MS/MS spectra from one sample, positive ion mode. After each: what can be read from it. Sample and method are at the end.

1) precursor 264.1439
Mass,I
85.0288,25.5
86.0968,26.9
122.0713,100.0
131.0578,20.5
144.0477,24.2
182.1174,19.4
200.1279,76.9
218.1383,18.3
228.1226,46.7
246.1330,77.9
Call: Likely formula C11H21NO6 ([M+H]+, ion C11H22NO6+). Likely class: Carboxylic acids and derivatives. Elutes at 0.4 min.
Chance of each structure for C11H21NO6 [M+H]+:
- CC(C)CC(NCC(=O)C(O)C(O)CO)C(=O)O, p=0.19
- CC(C)CC(NCC1(O)OCC(O)C1O)C(=O)O (in silico), p=0.06
- other, p=0.75
Fragment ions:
- 246.1330 C11H20NO5+ loss of H2O
- 228.1226 C11H18NO4+ loss of 2 H2O
- 218.1383 C10H20NO4+ loss of CH2O2
- 200.1279 C10H18NO3+ loss of CH2O2 + H2O
- 182.1174 C10H16NO2+ loss of CH6O4
- 86.0968 C5H12N+
- 85.0288 C4H5O2+

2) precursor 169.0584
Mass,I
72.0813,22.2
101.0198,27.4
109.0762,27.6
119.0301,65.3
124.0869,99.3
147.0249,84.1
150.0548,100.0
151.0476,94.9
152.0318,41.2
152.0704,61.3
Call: Best ion formula, uncertain: C5H10N2NaO3+. Some main peaks are unassigned, so the spectrum may be mixed. Elutes at 0.3 min.

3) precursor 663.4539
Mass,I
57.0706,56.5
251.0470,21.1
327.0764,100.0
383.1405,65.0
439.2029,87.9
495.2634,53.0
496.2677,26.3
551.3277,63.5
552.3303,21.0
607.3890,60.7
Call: [M+H]+ of C42H63O4P, probably Tris(2,4-di-tert-butylphenyl)phosphate, CC(C)(C)c1ccc(OP(=O)(Oc2ccc(C(C)(C)C)cc2C(C)(C)C)Oc2ccc(C(C)(C)C)cc2C(C)(C)C)c(C(C)(C)C)c1. Likely class: Organic phosphoric acids and derivatives. Elutes at 0.2 min.
Chance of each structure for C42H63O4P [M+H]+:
- Tris(2,4-di-tert-butylphenyl)phosphate, CC(C)(C)c1ccc(OP(=O)(Oc2ccc(C(C)(C)C)cc2C(C)(C)C)Oc2ccc(C(C)(C)C)cc2C(C)(C)C)c(C(C)(C)C)c1, p=0.74
- other, p=0.26
Fragment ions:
- 607.3890 C38H56O4P+ loss of C4H8
- 551.3277 C34H48O4P+
- 439.2029 C26H32O4P+
- 383.1405 C22H24O4P+
- 251.0470 C12H12O4P+
- 57.0706 C4H9+ from *C(C)(C)C

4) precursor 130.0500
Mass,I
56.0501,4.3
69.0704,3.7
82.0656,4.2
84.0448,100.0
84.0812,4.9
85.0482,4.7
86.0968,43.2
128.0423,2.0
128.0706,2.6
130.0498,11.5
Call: Likely Pyroglutamic acid, O=C1CCC(C(=O)O)N1 or a close isomer (C5H7NO3, [M+H]+). Likely class: Carboxylic acids and derivatives. Elutes at 0.2 min.
Chance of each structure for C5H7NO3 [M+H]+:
- Pyroglutamic acid, O=C1CCC(C(=O)O)N1, p=0.39
- 4-hydroxy-2,3-dihydro-1H-pyrrole-2-carboxylic acid, O=C(O)C1CC(O)=CN1, p=0.03
- other, p=0.58
Fragment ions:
- 130.0498 C5H8NO3+ (precursor)
- 84.0448 C4H6NO+ loss of CH2O2
- 56.0501 C3H6N+ loss of C2H2O3

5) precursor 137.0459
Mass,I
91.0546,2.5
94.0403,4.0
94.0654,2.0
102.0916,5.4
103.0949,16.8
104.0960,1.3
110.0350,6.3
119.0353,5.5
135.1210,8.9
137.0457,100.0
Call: Ion formula C5H5N4O+; adduct and structure open. Elutes at 0.3 min.

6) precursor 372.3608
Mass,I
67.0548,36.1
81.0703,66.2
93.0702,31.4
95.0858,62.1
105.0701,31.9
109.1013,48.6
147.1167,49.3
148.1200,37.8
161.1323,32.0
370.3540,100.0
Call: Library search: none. No formula scored well. By mass alone: 161.1323 C12H17+, 147.1167 C11H15+, 109.1013 C8H13+, 105.0701 C8H9+, 95.0858 C7H11+, 93.0702 C7H9+, 81.0703 C6H9+, 67.0548 C5H7+. Elutes at 0.2 min.

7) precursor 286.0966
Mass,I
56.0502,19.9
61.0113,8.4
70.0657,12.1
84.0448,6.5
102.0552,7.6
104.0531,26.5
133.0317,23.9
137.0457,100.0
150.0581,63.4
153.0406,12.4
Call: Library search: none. No formula scored well. By mass alone: 102.0552 C4H8NO2+, 84.0448 C4H6NO+, 70.0657 C4H8N+, 56.0502 C3H6N+. Elutes at 0.4 min.

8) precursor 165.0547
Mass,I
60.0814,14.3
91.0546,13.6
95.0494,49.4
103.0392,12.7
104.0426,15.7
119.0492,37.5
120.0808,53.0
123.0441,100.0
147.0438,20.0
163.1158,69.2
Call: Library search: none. No formula scored well. Precursor loses H2O to 147.0438, C2H2O to 123.0441, CH2O2 to 119.0492, C2H2O3 to 91.0546. By mass alone: 95.0494 C6H7O+, 91.0546 C7H7+, 60.0814 C3H10N+. Elutes at 0.3 min.

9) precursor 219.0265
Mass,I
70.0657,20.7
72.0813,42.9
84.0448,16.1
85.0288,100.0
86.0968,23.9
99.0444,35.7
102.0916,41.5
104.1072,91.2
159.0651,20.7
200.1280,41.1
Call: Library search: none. No formula scored well. By mass alone: 99.0444 C5H7O2+, 85.0288 C4H5O2+, 84.0448 C4H6NO+, 70.0657 C4H8N+. Often a marker: 84.0448 (glutamate or glutamine fragment), 70.0657 (proline immonium); isomers are possible. Elutes at 0.4 min.

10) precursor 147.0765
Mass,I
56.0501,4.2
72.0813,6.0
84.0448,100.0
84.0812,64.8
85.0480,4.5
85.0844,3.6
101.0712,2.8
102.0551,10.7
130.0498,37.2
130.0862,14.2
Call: [M+H]+ of C5H10N2O3, probably Glutamine, NC(=O)CCC(N)C(=O)O. Likely class: Carboxylic acids and derivatives. Elutes at 0.3 min.
Chance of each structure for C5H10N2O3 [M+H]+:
- Glutamine, NC(=O)CCC(N)C(=O)O, p=0.89
- other, p=0.11
Fragment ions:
- 130.0498 C5H8NO3+ loss of NH3
- 102.0551 C4H8NO2+ loss of CH3NO
- 84.0448 C4H6NO+ loss of CH5NO2
- 72.0813 C4H10N+ loss of CHNO3
- 56.0501 C3H6N+ loss of C2H5NO3

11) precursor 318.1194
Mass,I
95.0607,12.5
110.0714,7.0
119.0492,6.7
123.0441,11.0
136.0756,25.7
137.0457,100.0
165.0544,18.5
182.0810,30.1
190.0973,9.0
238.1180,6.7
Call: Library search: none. Candidate ion formulas, none certain: C14H16N5O4+, score 0.31. By mass alone: 110.0714 C5H8N3+, 95.0607 C5H7N2+. Elutes at 0.4 min.

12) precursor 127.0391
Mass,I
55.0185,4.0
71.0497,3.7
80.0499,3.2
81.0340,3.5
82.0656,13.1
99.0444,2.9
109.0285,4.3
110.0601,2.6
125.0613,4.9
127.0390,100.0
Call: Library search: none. No formula scored well. Precursor loses H2O to 109.0285, CO to 99.0444, CH2O2 to 81.0340. By mass alone: 99.0444 C5H7O2+, 81.0340 C5H5O+, 71.0497 C4H7O+, 55.0185 C3H3O+. Elutes at 0.4 min.

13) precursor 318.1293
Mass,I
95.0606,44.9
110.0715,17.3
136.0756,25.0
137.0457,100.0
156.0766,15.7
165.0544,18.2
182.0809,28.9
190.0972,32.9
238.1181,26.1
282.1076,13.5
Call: Best ion formula, uncertain: C12H20N3O7+. This spectrum alone may not be enough to confirm it. Elutes at 0.3 min.
Chance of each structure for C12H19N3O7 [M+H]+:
- N-(1-Deoxy-1-fructosyl)histidine, O=C(O)C(Cc1c[nH]cn1)NCC1(O)OC(CO)C(O)C1O, p=0.16
- <small>D</small>-Fructose-<small>L</small>-histidine, O=C(O)C(Cc1cnc[nH]1)NCC(=O)C(O)C(O)C(O)CO, p=0.14
- O=C(O)C(Cc1cnc[nH]1)NCC1(O)OCC(O)C(O)C1O, p=0.03
- other, p=0.67
Fragment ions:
- 282.1076 C12H16N3O5+ loss of 2 H2O
- 238.1181 C11H16N3O3+ loss of CH4O4
- 190.0972 C10H12N3O+
- 182.0809 C9H12NO3+
- 165.0544 C9H9O3+
- 156.0766 C6H10N3O2+
- 137.0457 C4H9O5+
- 136.0756 C8H10NO+
- 110.0715 C5H8N3+
- 95.0606 C5H7N2+

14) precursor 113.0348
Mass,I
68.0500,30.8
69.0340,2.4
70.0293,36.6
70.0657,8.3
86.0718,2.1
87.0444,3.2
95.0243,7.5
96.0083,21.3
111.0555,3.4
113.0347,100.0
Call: Tentatively Uracil, O=c1cc[nH]c(=O)[nH]1 (C4H4N2O2, [M+H]+). Elutes at 0.4 min.
Chance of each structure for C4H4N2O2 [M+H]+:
- Uracil, O=c1cc[nH]c(=O)[nH]1, p=0.55
- other, p=0.45
Fragment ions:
- 113.0347 C4H5N2O2+ (precursor)
- 96.0083 C4H2NO2+ loss of NH3
- 95.0243 C4H3N2O+ loss of H2O
- 70.0293 C3H4NO+ loss of HNCO

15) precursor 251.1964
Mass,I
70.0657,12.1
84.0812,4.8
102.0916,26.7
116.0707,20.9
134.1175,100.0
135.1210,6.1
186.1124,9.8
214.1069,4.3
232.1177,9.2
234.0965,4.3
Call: Best ion formula, uncertain: C11H27N2O4+. Elutes at 0.4 min.
Chance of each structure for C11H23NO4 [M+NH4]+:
- tert-butyl N,N-bis(2-methoxyethyl)carbamate, COCCN(CCOC)C(=O)OC(C)(C)C, p=0.15
- other, p=0.85
Fragment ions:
- 134.1175 C6H16NO2+
- 116.0707 C5H10NO2+
- 102.0916 C5H12NO+
- 84.0812 C5H10N+
- 70.0657 C4H8N+

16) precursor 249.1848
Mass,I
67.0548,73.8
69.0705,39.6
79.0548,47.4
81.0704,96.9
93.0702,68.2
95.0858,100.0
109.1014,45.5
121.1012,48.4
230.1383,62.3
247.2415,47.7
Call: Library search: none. No formula scored well. By mass alone: 121.1012 C9H13+, 109.1014 C8H13+, 95.0858 C7H11+, 93.0702 C7H9+, 81.0704 C6H9+, 79.0548 C6H7+, 69.0705 C5H9+, 67.0548 C5H7+. Elutes at 0.2 min.

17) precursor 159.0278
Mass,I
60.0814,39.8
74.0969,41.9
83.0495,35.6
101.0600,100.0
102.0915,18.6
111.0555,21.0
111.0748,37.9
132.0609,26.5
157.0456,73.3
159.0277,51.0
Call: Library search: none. No formula scored well. By mass alone: 83.0495 C5H7O+. Elutes at 0.3 min.

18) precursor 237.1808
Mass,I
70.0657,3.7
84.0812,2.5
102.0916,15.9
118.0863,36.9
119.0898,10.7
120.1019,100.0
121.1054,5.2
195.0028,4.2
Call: Best ion formula, uncertain: C10H25N2O4+. This spectrum alone may not be enough to confirm it. Elutes at 0.3 min.
Fragment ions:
- 120.1019 C5H14NO2+
- 118.0863 C5H12NO2+
- 102.0916 C5H12NO+

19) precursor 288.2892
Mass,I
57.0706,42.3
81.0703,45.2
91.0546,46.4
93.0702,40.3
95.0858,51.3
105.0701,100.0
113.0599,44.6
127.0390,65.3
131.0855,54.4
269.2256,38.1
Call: Best ion formula, uncertain: C17H38NO2+. Elutes at 0.2 min.

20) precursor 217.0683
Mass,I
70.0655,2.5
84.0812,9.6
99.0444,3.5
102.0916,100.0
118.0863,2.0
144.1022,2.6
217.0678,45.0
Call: Best ion formula, uncertain: C7H14NaO6+. This scan alone may not settle the call. Some main peaks are unassigned, so the spectrum may be mixed. Elutes at 0.3 min.

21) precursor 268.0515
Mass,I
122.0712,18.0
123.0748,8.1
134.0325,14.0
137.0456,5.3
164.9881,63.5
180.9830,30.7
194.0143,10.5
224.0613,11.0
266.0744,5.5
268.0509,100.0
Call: [M+K]+ of C9H15N3O2S, probably Ergothioneine, C[N+](C)(C)C(Cc1cnc([S-])[nH]1)C(=O)O. Likely class: Carboxylic acids and derivatives. Another ion of the same compound would help confirm this. Elutes at 0.3 min.
Fragment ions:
- 268.0509 C9H15KN3O2S+ (precursor)
- 224.0613 C8H15KN3S+ loss of CO2
- 194.0143 C6H9KN3S+ loss of C3H6O2
- 180.9830 C5H6KN2OS+ loss of C4H9NO
- 164.9881 C5H6KN2S+
- 122.0712 C6H8N3+

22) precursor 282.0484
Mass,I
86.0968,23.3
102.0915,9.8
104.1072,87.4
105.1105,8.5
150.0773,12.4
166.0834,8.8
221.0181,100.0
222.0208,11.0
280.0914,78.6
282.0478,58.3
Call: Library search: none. No formula scored well. Elutes at 0.3 min.

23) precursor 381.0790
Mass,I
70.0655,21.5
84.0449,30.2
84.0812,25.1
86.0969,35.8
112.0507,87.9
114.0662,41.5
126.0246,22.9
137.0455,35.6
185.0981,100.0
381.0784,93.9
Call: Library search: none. Candidate ion formulas, none certain: C14H17N6O3S2+, score 0.12. By mass alone: 114.0662 C4H8N3O+, 112.0507 C4H6N3O+, 86.0969 C5H12N+, 84.0812 C5H10N+, 84.0449 C4H6NO+, 70.0655 C4H8N+. Often a marker: 86.0969 (leucine or isoleucine immonium), 84.0812 (lysine or pipecolate immonium), 84.0449 (glutamate or glutamine fragment); isomers are possible. Elutes at 0.4 min.

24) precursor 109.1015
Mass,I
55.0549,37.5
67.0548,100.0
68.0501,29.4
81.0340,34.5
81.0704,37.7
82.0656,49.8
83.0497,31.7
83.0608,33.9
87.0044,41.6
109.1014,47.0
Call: Ion formula C8H13+; adduct and structure open. This scan alone may not settle the call. Elutes at 0.2 min.

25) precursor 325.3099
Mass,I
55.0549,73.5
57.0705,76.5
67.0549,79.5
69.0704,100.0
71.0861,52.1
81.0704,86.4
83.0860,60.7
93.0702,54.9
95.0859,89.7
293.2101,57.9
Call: Ion formula C21H41O2+; adduct and structure open. Likely class: Fatty Acyls. Elutes at 0.2 min.
Fragment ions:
- 95.0859 C7H11+
- 93.0702 C7H9+
- 83.0860 C6H11+
- 81.0704 C6H9+
- 71.0861 C5H11+
- 69.0704 C5H9+
- 67.0549 C5H7+
- 57.0705 C4H9+
- 55.0549 C4H7+

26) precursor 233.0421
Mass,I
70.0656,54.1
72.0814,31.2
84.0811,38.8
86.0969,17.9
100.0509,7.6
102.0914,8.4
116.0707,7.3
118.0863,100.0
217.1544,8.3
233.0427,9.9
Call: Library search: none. No formula scored well. By mass alone: 116.0707 C5H10NO2+, 84.0811 C5H10N+, 72.0814 C4H10N+, 70.0656 C4H8N+. Often a marker: 84.0811 (lysine or pipecolate immonium), 70.0656 (proline immonium); isomers are possible. Elutes at 0.3 min.

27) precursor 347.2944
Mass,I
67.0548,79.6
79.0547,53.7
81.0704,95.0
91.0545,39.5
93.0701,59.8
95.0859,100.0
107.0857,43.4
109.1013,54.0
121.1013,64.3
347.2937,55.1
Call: Likely the lipid FA 23:4 (C23H38O2, [M+H]+). Elutes at 0.2 min.
Fragment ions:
- 347.2937 C23H39O2+ (precursor)
- 121.1013 C9H13+
- 109.1013 C8H13+
- 107.0857 C8H11+
- 95.0859 C7H11+
- 93.0701 C7H9+
- 91.0545 C7H7+
- 81.0704 C6H9+
- 79.0547 C6H7+
- 67.0548 C5H7+

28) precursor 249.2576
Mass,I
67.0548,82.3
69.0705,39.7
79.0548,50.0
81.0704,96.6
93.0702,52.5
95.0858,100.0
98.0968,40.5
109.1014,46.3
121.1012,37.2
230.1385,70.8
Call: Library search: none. No formula scored well. By mass alone: 121.1012 C9H13+, 109.1014 C8H13+, 95.0858 C7H11+, 93.0702 C7H9+, 81.0704 C6H9+, 79.0548 C6H7+, 69.0705 C5H9+, 67.0548 C5H7+. Elutes at 0.1 min.

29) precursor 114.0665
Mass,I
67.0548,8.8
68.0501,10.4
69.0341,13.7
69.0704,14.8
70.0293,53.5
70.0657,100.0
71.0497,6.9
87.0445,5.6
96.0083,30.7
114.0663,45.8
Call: Likely formula C4H7N3O ([M+H]+, ion C4H8N3O+). Elutes at 0.2 min.

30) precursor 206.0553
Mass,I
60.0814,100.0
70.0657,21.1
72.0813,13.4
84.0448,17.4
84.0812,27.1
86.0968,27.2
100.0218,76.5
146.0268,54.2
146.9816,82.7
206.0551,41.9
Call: Tentatively Phosphocholine, C[N+](C)(C)CCOP(=O)([O-])O (C5H14NO4P, [M+Na]+). This scan alone may not settle the call. Elutes at 0.3 min.
Chance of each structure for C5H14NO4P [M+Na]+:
- Phosphocholine, C[N+](C)(C)CCOP(=O)([O-])O, p=0.66
- other, p=0.34
Fragment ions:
- 206.0551 C5H14NNaO4P+ (precursor)
- 146.9816 C2H5NaO4P+ loss of C3H9N
- 86.0968 C5H12N+
- 84.0812 C5H10N+
- 84.0448 C4H6NO+
- 72.0813 C4H10N+
- 70.0657 C4H8N+
- 60.0814 C3H10N+

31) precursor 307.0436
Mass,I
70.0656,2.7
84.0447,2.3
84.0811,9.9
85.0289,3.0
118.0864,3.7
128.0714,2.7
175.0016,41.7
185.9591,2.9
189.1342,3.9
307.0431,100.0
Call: [M+K]+ of C10H12N4O5, probably Inosine, O=c1nc[nH]c2c1ncn2C1OC(CO)C(O)C1O. Another ion of the same compound would help confirm this. Elutes at 0.3 min.
Fragment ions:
- 307.0431 C10H12KN4O5+ (precursor)
- 175.0016 C5H4KN4O+
- 128.0714 C6H10NO2+
- 85.0289 C4H5O2+
- 84.0811 C5H10N+
- 84.0447 C4H6NO+
- 70.0656 C4H8N+

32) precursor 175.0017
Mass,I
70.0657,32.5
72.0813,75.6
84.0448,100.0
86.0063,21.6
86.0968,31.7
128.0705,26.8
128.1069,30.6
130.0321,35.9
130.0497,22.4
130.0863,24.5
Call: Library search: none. No formula scored well. Elutes at 0.4 min.

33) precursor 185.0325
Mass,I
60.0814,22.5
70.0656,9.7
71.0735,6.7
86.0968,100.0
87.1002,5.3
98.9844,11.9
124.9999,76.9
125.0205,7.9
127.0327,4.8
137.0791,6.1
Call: Ion formula C5H10KN2O3+; adduct and structure open. Likely class: Carboxylic acids and derivatives. Another ion of the same compound would help confirm this. Elutes at 0.3 min.
Fragment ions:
- 124.9999 C4H6KO2+ loss of CH4N2O
- 98.9844 C2H4KO2+ loss of C3H6N2O
- 70.0656 C4H8N+
- 60.0814 C3H10N+

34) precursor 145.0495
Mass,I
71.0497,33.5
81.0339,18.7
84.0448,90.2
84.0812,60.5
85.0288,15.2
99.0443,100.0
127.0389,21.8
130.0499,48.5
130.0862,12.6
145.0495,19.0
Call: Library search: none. No formula scored well. Precursor loses H2O to 127.0389, CH2O2 to 99.0443, CH2O2 + H2O to 81.0339, C2H2O3 to 71.0497. By mass alone: 85.0288 C4H5O2+, 84.0448 C4H6NO+, 81.0339 C5H5O+, 71.0497 C4H7O+. Often a marker: 84.0448 (glutamate or glutamine fragment); isomers are possible. Elutes at 0.4 min.

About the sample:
Sample origin: Mus musculus
Acquired on: Q Exactive Plus
Preparation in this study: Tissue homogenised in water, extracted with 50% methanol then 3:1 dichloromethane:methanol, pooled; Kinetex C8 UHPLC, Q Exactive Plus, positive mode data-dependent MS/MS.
Treatment: infected, benznidazole
Method: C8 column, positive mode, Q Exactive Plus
Health: acute Chagas disease
Material: liver
Time: 17 days after infection
Strain: C3H/HeJ
Project: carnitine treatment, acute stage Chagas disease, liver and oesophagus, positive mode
